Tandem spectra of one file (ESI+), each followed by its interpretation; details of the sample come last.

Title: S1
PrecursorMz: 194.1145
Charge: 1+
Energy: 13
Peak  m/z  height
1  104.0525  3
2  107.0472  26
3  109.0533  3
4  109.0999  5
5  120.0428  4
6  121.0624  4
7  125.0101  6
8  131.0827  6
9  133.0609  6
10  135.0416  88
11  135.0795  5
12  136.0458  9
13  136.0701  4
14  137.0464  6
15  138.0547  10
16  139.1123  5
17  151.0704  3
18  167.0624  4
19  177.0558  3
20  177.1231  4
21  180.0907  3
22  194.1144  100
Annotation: Precursor loses C3H9N to 135.0416. By mass alone: 109.0999 C8H13+. It comes off at 4.6 min.

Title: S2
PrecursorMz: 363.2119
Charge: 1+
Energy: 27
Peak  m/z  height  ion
1  107.0839  14  C8H11+
2  109.0624  24
3  121.0631  100  C8H9O+
4  123.0786  40  C8H11O+
5  131.0842  18  C10H11+
6  133.0994  13  C10H13+
7  135.0764  26
8  135.1141  13
9  141.0669  12
10  143.0807  17
11  149.0951  17  C10H13O+
12  159.1143  14
13  161.0931  13
14  163.1075  15
15  169.0981  13
16  173.0930  21
17  185.1310  13  C14H17+ (loss of C7H14O5)
18  187.1088  16
19  209.1283  15
20  251.1400  13  C18H19O+ (loss of C3H12O4)
21  267.1711  20  C19H23O+ (loss of C2H8O4)
22  309.1815  16  C21H25O2+ (loss of 3 H2O)
Annotation: Likely Hydrocortisone, CC12CCC(=O)C=C1CCC1C2C(O)CC2(C)C1CCC2(O)C(=O)CO or a close isomer (C21H30O5, [M+H]+). Likely class: Steroids and steroid derivatives. A better scan would help confirm this. Confidence 0.85. It comes off at 4.8 min.
Possible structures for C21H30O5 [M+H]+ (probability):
Hydrocortisone, CC12CCC(=O)C=C1CCC1C2C(O)CC2(C)C1CCC2(O)C(=O)CO, p=36%
CC12CCC(=O)C=C1CCC1(O)C2CCC2(C)C1CCC2(O)C(=O)CO, p=10%
18-hydroxycorticosterone, CC12CCC(=O)C=C1CCC1C2C(O)CC2(CO)C(C(=O)CO)CCC12, p=7%
CC12CCC(=O)C=C1CCC1C3CCC(O)(C(=O)CO)C3(C)CCC12O, p=6%
CC12CCC(=O)C=C1CC(O)C1C2CCC2(C)C1CCC2(O)C(=O)CO, p=4%
other, p=37%

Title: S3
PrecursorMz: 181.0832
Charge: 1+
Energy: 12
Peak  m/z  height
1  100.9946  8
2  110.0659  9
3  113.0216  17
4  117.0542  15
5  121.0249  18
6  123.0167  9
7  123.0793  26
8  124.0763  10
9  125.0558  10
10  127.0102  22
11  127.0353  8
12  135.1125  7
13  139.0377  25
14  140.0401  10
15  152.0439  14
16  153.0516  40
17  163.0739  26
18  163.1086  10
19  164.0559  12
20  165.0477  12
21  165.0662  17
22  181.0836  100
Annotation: Precursor loses NH3 to 164.0559, C2H4 to 153.0516, C5H8 to 113.0216. By mass alone: 152.0439 C6H6N3O2+, 117.0542 C5H9O3+, 113.0216 C5H5O3+. It comes off at 4.7 min.

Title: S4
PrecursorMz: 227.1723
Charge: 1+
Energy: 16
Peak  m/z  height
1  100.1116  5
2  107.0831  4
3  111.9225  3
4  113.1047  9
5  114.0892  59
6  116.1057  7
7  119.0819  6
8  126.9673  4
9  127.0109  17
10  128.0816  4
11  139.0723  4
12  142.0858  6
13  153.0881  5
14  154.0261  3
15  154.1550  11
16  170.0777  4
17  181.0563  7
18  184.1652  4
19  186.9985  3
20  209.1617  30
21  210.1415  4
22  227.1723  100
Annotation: Composition C12H23N2O2+; not identified further. A better scan would help confirm this. It comes off at 4.6 min.

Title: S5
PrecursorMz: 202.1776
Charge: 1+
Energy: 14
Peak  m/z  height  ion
1  102.0899  93  C5H12NO+ (loss of C6H12O)
2  103.0141  5
3  103.0919  3
4  110.0953  5  C7H12N+ (loss of C4H12O2)
5  112.0736  3
6  114.0875  3
7  114.9818  5
8  115.0526  7
9  116.0465  3
10  119.0630  10
11  123.1145  7
12  124.1199  3
13  132.0774  5
14  142.0608  5
15  142.9963  3
16  143.0592  7
17  144.0414  5
18  144.9983  4
19  158.0598  21
20  159.0892  11
21  174.1221  3
22  202.1776  100  precursor
Annotation: [M+H]+ of C11H23NO2; best candidate, uncertain: 4-Hydroxy-1-(2-hydroxyethyl)-2,2,6,6-tetramethylpiperidine, CC1(C)CC(O)CC(C)(C)N1CCO. Likely class: Piperidines. A better scan would help confirm this. Confidence 0.65. It comes off at 4.4 min.
Possible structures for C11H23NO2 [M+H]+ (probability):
4-Hydroxy-1-(2-hydroxyethyl)-2,2,6,6-tetramethylpiperidine, CC1(C)CC(O)CC(C)(C)N1CCO, p=65%
1-(2-hydroxyethyl)-2,2,5,6-tetramethylpiperidin-4-ol, CC1C(O)CC(C)(C)N(CCO)C1C, p=3%
other, p=32%

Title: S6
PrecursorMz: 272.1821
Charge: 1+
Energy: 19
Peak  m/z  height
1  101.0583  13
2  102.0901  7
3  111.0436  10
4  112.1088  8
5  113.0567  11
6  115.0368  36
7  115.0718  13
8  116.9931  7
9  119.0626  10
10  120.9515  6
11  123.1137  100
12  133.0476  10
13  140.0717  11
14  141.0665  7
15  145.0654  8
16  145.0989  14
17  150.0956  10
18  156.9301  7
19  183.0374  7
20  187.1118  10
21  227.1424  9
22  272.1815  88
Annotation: Best ion formula, uncertain: C14H26NO4+. A better scan would help confirm this. Much of the strong signal is not assigned to this ion. It comes off at 4.8 min.

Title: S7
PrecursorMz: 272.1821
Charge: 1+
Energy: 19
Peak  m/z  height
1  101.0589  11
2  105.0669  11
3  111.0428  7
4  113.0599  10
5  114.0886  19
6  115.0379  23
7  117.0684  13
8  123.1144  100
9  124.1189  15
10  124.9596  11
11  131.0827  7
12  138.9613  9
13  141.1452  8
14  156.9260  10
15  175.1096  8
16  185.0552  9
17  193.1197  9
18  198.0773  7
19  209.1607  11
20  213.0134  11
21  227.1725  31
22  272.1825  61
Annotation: No confident match or formula. It comes off at 4.4 min.

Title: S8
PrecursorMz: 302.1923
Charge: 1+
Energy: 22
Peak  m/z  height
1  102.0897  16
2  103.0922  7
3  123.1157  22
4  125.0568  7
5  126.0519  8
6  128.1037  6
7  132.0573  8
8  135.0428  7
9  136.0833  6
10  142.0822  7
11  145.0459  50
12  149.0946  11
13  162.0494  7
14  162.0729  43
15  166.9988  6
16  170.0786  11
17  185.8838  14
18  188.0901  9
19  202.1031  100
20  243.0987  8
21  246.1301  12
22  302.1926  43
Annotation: Best ion formula, uncertain: C15H28NO5+. A better scan would help confirm this. Much of the strong signal is not assigned to this ion. It comes off at 4.3 min.

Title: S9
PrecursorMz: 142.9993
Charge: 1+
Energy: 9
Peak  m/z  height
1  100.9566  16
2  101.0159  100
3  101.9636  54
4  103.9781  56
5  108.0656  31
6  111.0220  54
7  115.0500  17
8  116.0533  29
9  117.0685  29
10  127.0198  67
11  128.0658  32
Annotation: Unknown. It comes off at 4.3 min.

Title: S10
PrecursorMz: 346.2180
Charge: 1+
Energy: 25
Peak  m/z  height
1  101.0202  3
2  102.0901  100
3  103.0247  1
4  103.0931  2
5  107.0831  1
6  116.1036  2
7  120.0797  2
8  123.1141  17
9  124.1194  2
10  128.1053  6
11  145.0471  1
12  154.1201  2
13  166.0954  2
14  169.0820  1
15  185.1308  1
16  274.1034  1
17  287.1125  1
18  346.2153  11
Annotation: Candidate ion formulas, none certain: C15H33NNaO6+ (74% of fragment height). It comes off at 4.4 min.

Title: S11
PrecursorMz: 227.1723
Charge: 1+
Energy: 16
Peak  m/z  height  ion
1  100.1092  4
2  107.0831  2
3  110.0988  1
4  113.1049  5
5  114.0900  41  C6H12NO+ (loss of C6H11NO)
6  115.0724  1
7  115.0916  3
8  118.0657  1
9  125.0539  1
10  126.0903  3  C7H12NO+ (loss of C5H11NO)
11  127.0120  5
12  129.0490  4
13  142.0843  10  C7H12NO2+ (loss of C5H11N)
14  143.1126  2
15  153.0885  2
16  165.0206  1
17  181.0966  1
18  195.1337  2
19  209.1629  18  C12H21N2O+ (loss of H2O)
20  210.1674  5
21  227.1720  100  precursor
Annotation: Composition C12H23N2O2+; not identified further. A better scan would help confirm this. Confidence 0.94. It comes off at 4.5 min.

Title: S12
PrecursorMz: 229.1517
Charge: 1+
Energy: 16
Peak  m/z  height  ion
1  102.0865  1
2  112.0007  2
3  114.0621  1
4  114.0902  2  C6H12NO+ (loss of C5H9NO2)
5  115.0578  1
6  115.0923  1
7  122.1029  1
8  123.1171  1
9  124.0742  5  C7H10NO+ (loss of C4H11NO2)
10  126.0871  1
11  127.0313  1
12  129.9926  3
13  142.0841  33  C7H12NO2+ (loss of C4H9NO)
14  143.0881  1
15  155.0470  2
16  155.1031  1
17  170.0777  1
18  183.0611  2
19  183.1177  2
20  210.1617  2
21  212.1100  1
22  229.1519  100  precursor
Annotation: [M]+ of C11H21N2O3; best candidate, uncertain: Tmap, CC(C(=O)N1CCCC1C(=O)[O-])[N+](C)(C)C. A better scan would help confirm this. Confidence 0.63. It comes off at 4.3 min.
Possible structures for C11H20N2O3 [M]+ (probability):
Tmap, CC(C(=O)N1CCCC1C(=O)[O-])[N+](C)(C)C, p=63%
other, p=37%

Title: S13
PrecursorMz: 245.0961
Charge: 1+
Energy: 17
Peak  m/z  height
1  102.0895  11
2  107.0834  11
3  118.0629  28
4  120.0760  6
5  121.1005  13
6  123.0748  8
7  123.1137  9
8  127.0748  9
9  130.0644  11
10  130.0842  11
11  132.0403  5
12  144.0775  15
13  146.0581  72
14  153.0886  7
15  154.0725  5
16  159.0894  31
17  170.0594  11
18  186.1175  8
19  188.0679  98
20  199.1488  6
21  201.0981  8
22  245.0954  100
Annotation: By mass alone: 127.0748 C7H11O2+, 121.1005 C9H13+. It comes off at 4.5 min.

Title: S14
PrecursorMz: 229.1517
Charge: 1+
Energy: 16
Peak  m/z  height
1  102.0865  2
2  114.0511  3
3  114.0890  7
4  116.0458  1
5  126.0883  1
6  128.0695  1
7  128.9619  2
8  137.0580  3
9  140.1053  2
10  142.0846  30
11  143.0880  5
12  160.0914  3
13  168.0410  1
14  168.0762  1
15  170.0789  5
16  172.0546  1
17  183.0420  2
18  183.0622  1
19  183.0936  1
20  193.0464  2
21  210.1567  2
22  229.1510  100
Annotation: Candidate ion formulas, none certain: C11H21N2O3+ (42% of fragment height). Precursor loses C3H9N to 170.0789. It comes off at 4.5 min.

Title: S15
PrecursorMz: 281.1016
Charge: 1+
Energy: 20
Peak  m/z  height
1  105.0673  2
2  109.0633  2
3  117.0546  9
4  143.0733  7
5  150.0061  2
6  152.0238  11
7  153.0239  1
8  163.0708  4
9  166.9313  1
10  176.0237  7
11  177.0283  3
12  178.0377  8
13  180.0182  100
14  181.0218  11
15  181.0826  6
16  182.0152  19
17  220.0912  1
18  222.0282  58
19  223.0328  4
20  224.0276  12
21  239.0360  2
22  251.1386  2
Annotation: Candidate ion formulas, none certain: C15H13N4O2+ (51% of fragment height). Precursor loses C3H9N to 222.0282. By mass alone: 117.0546 C5H9O3+. It comes off at 4.6 min.

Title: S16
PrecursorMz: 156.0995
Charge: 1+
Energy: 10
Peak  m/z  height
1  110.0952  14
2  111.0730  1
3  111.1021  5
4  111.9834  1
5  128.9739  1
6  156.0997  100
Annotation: Precursor loses CH2O2 to 110.0952. By mass alone: 110.0952 C7H12N+. It comes off at 4.4 min.

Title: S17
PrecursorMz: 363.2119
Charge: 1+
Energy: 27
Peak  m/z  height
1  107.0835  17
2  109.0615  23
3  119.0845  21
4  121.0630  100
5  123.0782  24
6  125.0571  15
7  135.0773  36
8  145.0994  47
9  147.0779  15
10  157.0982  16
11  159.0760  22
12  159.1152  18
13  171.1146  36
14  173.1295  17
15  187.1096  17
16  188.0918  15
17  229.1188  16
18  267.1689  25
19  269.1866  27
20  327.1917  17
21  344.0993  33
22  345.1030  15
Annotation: Composition C21H31O5+; not identified further. A better scan would help confirm this. Much of the strong signal is not assigned to this ion. It comes off at 4.4 min.

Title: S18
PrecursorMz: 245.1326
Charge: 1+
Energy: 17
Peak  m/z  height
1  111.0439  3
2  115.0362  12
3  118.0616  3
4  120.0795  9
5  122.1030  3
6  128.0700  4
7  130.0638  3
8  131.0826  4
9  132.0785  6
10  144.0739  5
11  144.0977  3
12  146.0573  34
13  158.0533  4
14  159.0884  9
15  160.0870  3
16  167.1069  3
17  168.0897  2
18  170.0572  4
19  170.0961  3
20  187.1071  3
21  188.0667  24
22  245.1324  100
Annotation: By mass alone: 128.0700 C6H10NO2+, 111.0439 C6H7O2+. It comes off at 4.5 min.

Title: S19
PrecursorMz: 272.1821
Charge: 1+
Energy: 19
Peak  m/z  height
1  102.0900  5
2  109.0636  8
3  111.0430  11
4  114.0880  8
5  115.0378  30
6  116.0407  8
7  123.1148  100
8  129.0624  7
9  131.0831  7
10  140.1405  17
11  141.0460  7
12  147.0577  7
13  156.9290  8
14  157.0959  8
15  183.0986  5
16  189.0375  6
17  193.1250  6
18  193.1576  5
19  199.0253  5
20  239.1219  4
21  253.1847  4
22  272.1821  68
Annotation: Best ion formula, uncertain: C14H26NO4+. A better scan would help confirm this. Much of the strong signal is not assigned to this ion. It comes off at 4.6 min.

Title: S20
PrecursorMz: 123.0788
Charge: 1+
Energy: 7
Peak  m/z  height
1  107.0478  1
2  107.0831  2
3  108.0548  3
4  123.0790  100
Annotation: Composition C8H11O+; not identified further. A better scan would help confirm this. It comes off at 4.5 min.

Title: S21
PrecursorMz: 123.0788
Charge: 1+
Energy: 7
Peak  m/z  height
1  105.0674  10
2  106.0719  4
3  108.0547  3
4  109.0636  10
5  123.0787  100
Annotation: Composition C8H11O+; not identified further. A better scan would help confirm this. It comes off at 4.7 min.

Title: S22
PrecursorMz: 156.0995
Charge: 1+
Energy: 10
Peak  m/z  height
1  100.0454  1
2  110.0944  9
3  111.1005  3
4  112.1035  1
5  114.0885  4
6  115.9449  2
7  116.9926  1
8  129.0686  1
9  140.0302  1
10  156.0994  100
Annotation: Precursor loses C2H2O to 114.0885, CH2O2 to 110.0944. It comes off at 4.6 min.

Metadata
Organism: Homo sapiens
MS platform: Agilent 6550 QTOF
This injection: method: RPLC positive mode; material: follicular fluid; sample source: Follicular fluid; fertility status: Control
Title: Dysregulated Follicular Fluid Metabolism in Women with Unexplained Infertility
